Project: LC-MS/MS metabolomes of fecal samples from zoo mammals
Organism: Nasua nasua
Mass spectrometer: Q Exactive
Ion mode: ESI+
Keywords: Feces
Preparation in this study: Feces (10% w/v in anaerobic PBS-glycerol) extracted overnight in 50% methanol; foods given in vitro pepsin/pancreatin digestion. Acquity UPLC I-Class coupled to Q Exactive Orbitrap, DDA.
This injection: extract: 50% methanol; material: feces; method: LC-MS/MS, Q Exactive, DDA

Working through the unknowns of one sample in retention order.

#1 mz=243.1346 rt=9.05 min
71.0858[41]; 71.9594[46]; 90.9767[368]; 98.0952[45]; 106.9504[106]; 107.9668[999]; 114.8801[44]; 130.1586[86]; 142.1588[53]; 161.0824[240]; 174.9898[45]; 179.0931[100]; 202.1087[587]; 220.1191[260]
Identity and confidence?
The ion is C12H15N6+. This ion alone may not settle the call.

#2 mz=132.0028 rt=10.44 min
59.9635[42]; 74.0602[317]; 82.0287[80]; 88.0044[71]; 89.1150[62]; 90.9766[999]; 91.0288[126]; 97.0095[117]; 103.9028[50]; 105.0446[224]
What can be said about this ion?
No formula scored well. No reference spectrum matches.

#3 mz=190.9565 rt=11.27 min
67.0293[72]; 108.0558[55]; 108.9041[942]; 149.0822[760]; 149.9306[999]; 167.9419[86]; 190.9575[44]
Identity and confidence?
No formula scored well. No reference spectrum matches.

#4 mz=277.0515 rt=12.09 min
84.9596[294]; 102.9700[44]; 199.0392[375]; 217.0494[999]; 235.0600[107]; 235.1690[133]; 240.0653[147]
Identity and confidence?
Probably not a sample metabolite as such: calcium adduct ion, CaC8H17N2O4S+. (p = 0.53)
